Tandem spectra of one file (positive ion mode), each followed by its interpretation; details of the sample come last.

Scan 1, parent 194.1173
MAJOR: 135.0439 [C8H7O2+ (loss of C3H9N)] 194.1175 [precursor]
MODERATE: 58.0656 [C3H8N+ (loss of C8H8O2)] 89.0597 136.0475 145.0283 170.9728 177.0545
MINOR: 59.0495 [C3H7O+ (loss of C8H9NO)] 70.0655 93.0698 107.0489 [C7H7O+ (loss of C4H9NO)] 117.0335 135.1171 138.0658 141.9705 149.0119 149.0596 [C9H9O2+ (loss of C2H7N)] 153.0549 163.0393
Call: Tentative composition C11H16NO2+. RT 67 s.
Candidates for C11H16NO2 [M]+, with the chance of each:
- (4-carboxyphenyl)methyl-trimethylazanium, C[N+](C)(C)Cc1ccc(C(=O)O)cc1 (0.16)
- other (0.84)

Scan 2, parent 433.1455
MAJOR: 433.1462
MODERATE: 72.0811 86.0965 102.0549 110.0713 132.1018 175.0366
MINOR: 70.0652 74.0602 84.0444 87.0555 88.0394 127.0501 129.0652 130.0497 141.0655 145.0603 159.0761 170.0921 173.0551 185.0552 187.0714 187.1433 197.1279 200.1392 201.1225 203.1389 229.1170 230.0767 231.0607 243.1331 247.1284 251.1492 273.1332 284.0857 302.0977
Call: Fragments with one fitting formula: 173.0551 C6H9N2O4+, 159.0761 C6H11N2O3+, 145.0603 C5H9N2O3+, 141.0655 C6H9N2O2+, 130.0497 C5H8NO3+, 129.0652 C5H9N2O2+, 102.0549 C4H8NO2+, 88.0394 C3H6NO2+, 87.0555 C3H7N2O+, 86.0965 C5H12N+, 84.0444 C4H6NO+, 74.0602 C3H8NO+, 72.0811 C4H10N+, 70.0652 C4H8N+. Commonly read as 86.0965 (leucine or isoleucine immonium), 84.0444 (glutamate or glutamine fragment), 70.0652 (proline immonium), though other structures fit. Ranked ion formulas (unconfirmed): C18H21N6O7+, score 0.09. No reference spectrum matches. RT 68 s.

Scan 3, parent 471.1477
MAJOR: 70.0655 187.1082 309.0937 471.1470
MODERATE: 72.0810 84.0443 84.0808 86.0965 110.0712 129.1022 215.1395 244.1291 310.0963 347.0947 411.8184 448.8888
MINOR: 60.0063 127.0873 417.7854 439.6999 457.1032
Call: Losses from the precursor: C6H10O5 to 309.0937. Fragments with one fitting formula: 127.0873 C6H11N2O+, 86.0965 C5H12N+, 84.0808 C5H10N+, 84.0443 C4H6NO+, 72.0810 C4H10N+, 70.0655 C4H8N+. Commonly read as 86.0965 (leucine or isoleucine immonium), 70.0655 (proline immonium), though other structures fit. Formula: undetermined. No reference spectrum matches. RT 69 s.

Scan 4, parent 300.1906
MAJOR: 70.0654 [C4H8N+] 86.0965 [C5H12N+] 141.1021 [C7H13N2O+ (loss of C7H13NO3)] 229.1546 [C11H21N2O3+ (loss of C3H5NO)]
MODERATE: 72.0811 [C4H10N+] 116.0707 [C5H10NO2+ (loss of C9H16N2O2)] 132.1019 [C6H14NO2+ (loss of C8H12N2O2)] 169.0972 [C8H13N2O2+ (loss of C6H13NO2)] 230.1583 300.1913 [precursor]
MINOR: 71.0688 84.0444 84.0810 [C5H10N+] 110.0712 129.1019 142.1056 156.0769 157.1335 [C8H17N2O+ (loss of C6H9NO3)] 185.1285 187.1073 [C8H15N2O3+ (loss of C6H11NO)] 201.1229
Call: [M+H]+ of C14H25N3O4; a weak lead is Ala-Pro-Ile, CCC(C)C(NC(=O)C1CCCN1C(=O)C(C)N)C(=O)O or something close to it. Likely class: Carboxylic acids and derivatives. RT 69 s.
Candidates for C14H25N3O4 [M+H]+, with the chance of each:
- Ala-Pro-Ile, CCC(C)C(NC(=O)C1CCCN1C(=O)C(C)N)C(=O)O (0.11)
- Ala-Pro-Leu, CC(C)CC(NC(=O)C1CCCN1C(=O)C(C)N)C(=O)O (0.05)
- other (0.84)

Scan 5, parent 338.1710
MAJOR: 72.0811 [C4H10N+] 120.0807 [C8H10N+] 182.0812 [C9H12NO3+ (loss of C7H12N2O2)]
MODERATE: 55.0547 [C4H7+] 70.0654 [C4H8N+] 84.0442 [C4H6NO+] 84.0810 [C5H10N+] 86.0965 [C5H12N+] 101.0710 [C4H9N2O+] 127.0503 [C5H7N2O2+] 129.1022 [C6H13N2O+] 130.0652 [C9H8N+] 136.0757 [C8H10NO+] 143.0812 [C6H11N2O2+ (loss of C10H13NO3)] 146.0599 [C9H8NO+ (loss of C7H16N2O4)] 157.0974 [C7H13N2O2+ (loss of C9H11NO3)] 165.0544 [C9H9O3+ (loss of C7H15N3O2)] 166.0863 [C9H12NO2+ (loss of C7H12N2O3)] 188.0705 [C11H10NO2+ (loss of C5H14N2O3)] 193.0969 [C10H13N2O2+ (loss of C6H11NO3)] 221.1283 [C12H17N2O2+ (loss of C4H7NO3)] 229.0971 [C13H13N2O2+ (loss of C3H11NO3)] 235.1079 [C12H15N2O3+ (loss of C4H9NO2)] 239.1021 [C11H15N2O4+ (loss of C5H9NO)] 338.1693 [precursor]
MINOR: 73.0845 74.0601 87.0553 130.0861 132.0808 144.0836 156.0803 173.0557 188.0550 240.1061 302.1001
Call: [M+H]+ of C16H23N3O5; a weak lead is Val-Gly-Tyr, CC(C)C(N)C(=O)NCC(=O)NC(Cc1ccc(O)cc1)C(=O)O or something close to it. RT 73 s.
Candidates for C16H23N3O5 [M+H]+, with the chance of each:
- Val-Gly-Tyr, CC(C)C(N)C(=O)NCC(=O)NC(Cc1ccc(O)cc1)C(=O)O (0.34)
- Gly-Val-Tyr, CC(C)C(NC(=O)CN)C(=O)NC(Cc1ccc(O)cc1)C(=O)O (0.08)
- other (0.58)

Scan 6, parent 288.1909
MAJOR: 72.0811 [C4H10N+] 143.1179 [C7H15N2O+ (loss of C6H11NO3)] 171.1129 [C8H15N2O2+ (loss of C5H11NO2)]
MODERATE: 70.0655 [C4H8N+] 84.0809 [C5H10N+] 86.0965 [C5H12N+] 90.9769 118.0861 [C5H12NO2+ (loss of C8H14N2O2)] 162.0550 189.1232 [C8H17N2O3+ (loss of C5H9NO)] 242.0113
MINOR: 55.0547 73.0844 74.0604 110.0711 116.0705 120.0807 [C8H10N+ (loss of C5H16N2O4)] 129.1020 144.1214 172.1155 175.1188
Call: [M+H]+ of C13H25N3O4; a weak lead is Val-Ala-Val, CC(NC(=O)C(N)C(C)C)C(=O)NC(C(=O)O)C(C)C or something close to it. Likely class: Polypeptides. RT 74 s.
Candidates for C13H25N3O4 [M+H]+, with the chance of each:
- Val-Ala-Val, CC(NC(=O)C(N)C(C)C)C(=O)NC(C(=O)O)C(C)C (0.51)
- other (0.49)

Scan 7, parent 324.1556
MAJOR: 70.0655 [C4H8N+] 86.0601 [C4H8NO+] 113.0709 [C5H9N2O+] 120.0808 [C8H10N+] 131.0815 [C5H11N2O2+ (loss of C10H11NO3)] 144.0809 [C10H10N+ (loss of C5H12N2O5)] 159.0768 [C6H11N2O3+ (loss of C9H11NO2)] 166.0863 [C9H12NO2+ (loss of C6H10N2O3)]
MODERATE: 69.0450 [C3H5N2+] 72.0811 [C4H10N+] 74.0604 [C3H8NO+] 84.0444 [C4H6NO+] 84.0809 [C5H10N+] 85.0284 [C4H5O2+] 86.0966 [C5H12N+] 121.0843 129.1022 [C6H13N2O+ (loss of C9H9NO4)] 136.0754 [C8H10NO+ (loss of C7H12N2O4)] 137.0595 [C8H9O2+ (loss of C7H13N3O3)] 141.0657 [C6H9N2O2+ (loss of C9H13NO3)] 145.0838 147.1128 [C6H15N2O2+ (loss of C9H7NO3)] 162.0546 [C9H8NO2+ (loss of C6H14N2O3)] 163.0390 [C9H7O3+ (loss of C6H15N3O2)] 185.1078 [C12H13N2+ (loss of C3H9NO5)] 248.1280 [C14H18NO3+ (loss of CH4N2O2)] 276.1230 305.1510 306.1460 [C15H20N3O4+ (loss of H2O)] 307.1767
MINOR: 96.0440 101.0709 130.0864 173.1287 [C8H17N2O2+ (loss of C7H5NO3)] 174.0765 288.1235
Call: [M+H]+ of C15H21N3O5; probably Ala-Ser-Phe, CC(N)C(=O)NC(CO)C(=O)NC(Cc1ccccc1)C(=O)O or a near isomer. Likely class: Polypeptides. RT 75 s.
Candidates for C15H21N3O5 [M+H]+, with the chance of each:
- Ala-Ser-Phe, CC(N)C(=O)NC(CO)C(=O)NC(Cc1ccccc1)C(=O)O (0.72)
- other (0.28)

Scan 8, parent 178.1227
MAJOR: 119.0491 [C8H7O+ (loss of C3H9N)] 178.1226 [precursor]
MODERATE: 58.0656 [C3H8N+ dimethyliminium] 91.0542 [C7H7+ (loss of C4H9NO)] 128.9507
MINOR: 55.9349 59.0734 88.0215 88.9687 120.0525 135.9453 145.0280 146.9613 147.0440 153.9559 155.9747 160.0393
Call: [M]+ of C11H16NO, probably trimethyl(phenacyl)azanium, C[N+](C)(C)CC(=O)c1ccccc1. RT 76 s.
Candidates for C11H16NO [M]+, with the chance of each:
- trimethyl(phenacyl)azanium, C[N+](C)(C)CC(=O)c1ccccc1 (0.76)
- other (0.24)

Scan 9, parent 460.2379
MAJOR: 70.0654 [C4H8N+] 72.0811 [C4H10N+] 84.0444 [C4H6NO+] 86.0965 [C5H12N+] 243.1333 [C11H19N2O4+]
MODERATE: 87.0554 [C3H7N2O+] 89.0710 [C3H9N2O+] 101.0709 [C4H9N2O+] 102.0548 [C4H8NO2+] 116.0707 [C5H10NO2+] 129.0658 [C5H9N2O2+] 129.1024 [C6H13N2O+] 132.1018 [C6H14NO2+] 143.1181 [C7H15N2O+] 155.0813 [C7H11N2O2+] 169.0973 [C8H13N2O2+] 171.1129 [C8H15N2O2+] 173.0920 [C7H13N2O3+] 183.0764 [C8H11N2O3+] 185.1648 [C10H21N2O+] 186.1232 [C8H16N3O2+] 197.1287 [C10H17N2O2+] 200.1033 [C8H14N3O3+] 201.0877 [C8H13N2O4+] 213.1607 [C11H21N2O2+] 216.0981 [C8H14N3O4+] 226.0820 [C9H12N3O4+] 231.0979 [C9H15N2O5+] 242.1500 [C11H20N3O3+] 244.0936 [C9H14N3O5+] 258.1087 [C10H16N3O5+] 329.1450 [C13H21N4O6+ (loss of C6H13NO2)]
MINOR: 133.0606 [C4H9N2O3+] 187.1076 [C8H15N2O3+] 213.0871 [C9H13N2O4+] 215.1392 [C10H19N2O3+]
Call: C19H34N5O8+; most likely C19H33N5O8 as [M+H]+. No structure assigned. RT 76 s.

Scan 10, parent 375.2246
MAJOR: 72.0811 [C4H10N+] 86.0965 [C5H12N+] 137.0597 [C8H9O2+] 143.1178 [C7H15N2O+] 171.1129 [C8H15N2O2+]
MODERATE: 70.0654 [C4H8N+] 74.0603 [C3H8NO+] 75.0554 [C2H7N2O+] 84.0446 [C4H6NO+] 87.0997 116.0705 [C5H10NO2+] 132.1020 [C6H14NO2+] 141.0655 [C6H9N2O2+] 145.0968 [C6H13N2O2+] 159.0764 [C6H11N2O3+] 161.0598 [C10H9O2+] 173.0922 [C7H13N2O3+] 187.0715 [C7H11N2O4+ (loss of C9H20N2O2)] 189.1234 [C8H17N2O3+ (loss of C8H14N2O3)] 199.1804 [C11H23N2O+ (loss of C5H8N2O5)] 203.0703 [C12H11O3+ (loss of C4H20N4O3)] 205.1181 [C8H17N2O4+ (loss of C8H14N2O2)] 221.0809 227.1754 [C12H23N2O2+ (loss of C4H8N2O4)] 270.1808 [C13H24N3O3+ (loss of C3H7NO3)]
MINOR: 73.0844 84.0807 130.0497 [C5H8NO3+] 136.0755 [C8H10NO+] 138.0629 144.1212 148.0603 [C5H10NO4+] 187.1077 200.1834 225.1597 [C12H21N2O2+ (loss of C4H10N2O4)] 261.1448
Call: Tentative composition C16H31N4O6+. A better scan would help confirm this. RT 78 s.

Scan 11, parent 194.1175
MAJOR: 135.0440 [C8H7O2+ (loss of C3H9N)] 194.1175 [precursor]
MODERATE: 58.0656 [C3H8N+ (loss of C8H8O2)] 145.0284 177.0546
MINOR: 59.0496 [C3H7O+ (loss of C8H9NO)] 69.0701 70.0655 81.0700 86.0965 [C5H12N+ (loss of C6H4O2)] 89.0599 107.0490 [C7H7O+ (loss of C4H9NO)] 117.0334 [C8H5O+ (loss of C3H11NO)] 120.0152 129.0201 136.0473 138.0253 138.0659 141.9704 142.9781 149.0597 [C9H9O2+ (loss of C2H7N)] 170.9731
Call: Tentative composition C11H16NO2+. RT 78 s.
Candidates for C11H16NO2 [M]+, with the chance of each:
- (4-carboxyphenyl)methyl-trimethylazanium, C[N+](C)(C)Cc1ccc(C(=O)O)cc1 (0.16)
- other (0.84)

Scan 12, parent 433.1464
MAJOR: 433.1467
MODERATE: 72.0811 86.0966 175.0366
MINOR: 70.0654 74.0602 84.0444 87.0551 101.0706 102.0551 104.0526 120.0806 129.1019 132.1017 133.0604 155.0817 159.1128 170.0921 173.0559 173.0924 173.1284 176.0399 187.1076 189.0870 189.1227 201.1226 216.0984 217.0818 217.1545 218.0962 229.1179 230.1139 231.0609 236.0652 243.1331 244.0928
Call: Fragments with one fitting formula: 120.0806 C8H10N+, 102.0551 C4H8NO2+, 101.0706 C4H9N2O+, 87.0551 C3H7N2O+, 86.0966 C5H12N+, 84.0444 C4H6NO+, 74.0602 C3H8NO+, 72.0811 C4H10N+, 70.0654 C4H8N+. Commonly read as 86.0966 (leucine or isoleucine immonium), 84.0444 (glutamate or glutamine fragment), 70.0654 (proline immonium), though other structures fit. Ranked ion formulas (unconfirmed): C18H21N6O7+, score 0.09. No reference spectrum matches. RT 79 s.

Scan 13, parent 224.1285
MAJOR: 93.0699 [C7H9+ (loss of C5H9NO3)] 165.0547 [C9H9O3+ (loss of C3H9N)] 224.1282 [precursor]
MODERATE: 58.0656 [C3H8N+ (loss of C9H10O3)] 60.0813 [C3H10N+ (loss of C9H8O3)] 79.0543 [C6H7+ (loss of C6H11NO3)] 84.0808 [C5H10N+ (loss of C7H8O3)] 107.0490 [C7H7O+ (loss of C5H11NO2)] 113.9638 119.0492 [C8H7O+ (loss of C4H11NO2)] 120.0810 [C8H10N+ (loss of C4H8O3)] 121.0648 [C8H9O+ (loss of C4H9NO2)] 134.0962 [C9H12N+ (loss of C3H6O3)] 136.0753 [C8H10NO+ (loss of C4H8O2)] 141.9584 155.9747 156.9826 159.9691 161.1075 177.9560 197.1284 200.9724
MINOR: 70.0655 [C4H8N+ (loss of C8H10O3)] 81.0698 86.0967 [C5H12N+ (loss of C7H6O3)] 91.0542 [C7H7+ (loss of C5H11NO3)] 137.0599 [C8H9O2+ (loss of C4H9NO)] 137.9641 147.0439 162.0556 166.0578 174.9936 176.9808 178.0865 199.9970 201.9731
Call: Ion formula C12H18NO3+; adduct and structure open. A better scan would help confirm this. RT 79 s.

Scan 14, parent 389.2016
MAJOR: 84.0445 [C4H6NO+] 86.0965 [C5H12N+] 102.0550 [C4H8NO2+] 132.1019 [C6H14NO2+] 187.0713 [C7H11N2O4+]
MODERATE: 70.0655 [C4H8N+] 72.0811 [C4H10N+] 129.0658 [C5H9N2O2+] 130.0500 [C5H8NO3+] 141.0656 [C6H9N2O2+] 143.1178 [C7H15N2O+] 155.0812 [C7H11N2O2+] 157.1339 [C8H17N2O+] 159.0766 [C6H11N2O3+] 167.0815 [C8H11N2O2+] 171.1124 [C8H15N2O2+] 173.0921 [C7H13N2O3+] 189.1230 [C8H17N2O3+] 195.0764 [C9H11N2O3+ (loss of C7H18N2O4)] 197.1283 [C10H17N2O2+ (loss of C6H12N2O5)] 199.1811 [C11H23N2O+ (loss of C5H6N2O6)] 201.0869 [C8H13N2O4+ (loss of C8H16N2O3)] 203.1389 [C9H19N2O3+ (loss of C7H10N2O4)] 213.0869 [C9H13N2O4+ (loss of C7H16N2O3)] 231.0974 [C9H15N2O5+ (loss of C7H14N2O2)] 241.0815 [C10H13N2O5+ (loss of C6H16N2O2)] 243.1340 [C11H19N2O4+ (loss of C5H10N2O3)] 258.1086 [C10H16N3O5+ (loss of C6H13NO2)] 259.0914 [C10H15N2O6+ (loss of C6H14N2O)]
MINOR: 101.0708 129.1020 144.0653 168.0658 185.1649 227.1757 254.1497
Call: C16H29N4O7+; most likely C16H28N4O7 as [M+H]+. No structure assigned. A better scan would help confirm this. RT 79 s.

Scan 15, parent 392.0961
MAJOR: 149.0233 [C8H5O3+] 230.0424 [C10H9NNaO4+ (loss of C6H10O5)] 309.1800 392.0955 [precursor]
MODERATE: 57.0704 [C4H9+] 70.0654 [C4H8N+] 71.0858 [C5H11+] 72.0810 [C4H10N+] 74.0602 [C3H8NO+] 84.0443 [C4H6NO+] 84.0810 [C5H10N+] 86.0965 [C5H12N+] 104.0527 116.0703 [C5H10NO2+] 129.1022 132.1019 [C6H14NO2+] 150.0268 150.0911 [C9H12NO+] 167.0341 [C8H7O4+] 210.1118 [C11H16NO3+ (loss of C5H3NaO6)] 216.1229 217.1370 230.1382 231.0454 231.1705 233.1495 307.1635 339.1913 355.1874 357.2024 375.2130
MINOR: 102.0549 [C4H8NO2+] 130.0863 [C6H12NO2+] 137.0594 [C8H9O2+] 159.0759 159.1130
Call: C16H19NNaO9+; most likely C16H19NO9 as [M+Na]+. No structure assigned. Another ion of the same compound would help confirm this. RT 79 s.

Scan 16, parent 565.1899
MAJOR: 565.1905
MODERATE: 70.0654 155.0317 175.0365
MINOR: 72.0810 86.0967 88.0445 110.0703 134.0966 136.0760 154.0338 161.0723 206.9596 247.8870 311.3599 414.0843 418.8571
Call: Fragments with one fitting formula: 134.0966 C9H12N+, 86.0967 C5H12N+, 72.0810 C4H10N+, 70.0654 C4H8N+. Commonly read as 86.0967 (leucine or isoleucine immonium), 70.0654 (proline immonium), though other structures fit. Formula: undetermined. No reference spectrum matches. RT 81 s.

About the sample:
Source: Mus musculus
Acquired on: Q Exactive
Sample metadata: strain: C57BL/6N; method: C18 UHPLC, Q Exactive, positive mode; material: feces
Project: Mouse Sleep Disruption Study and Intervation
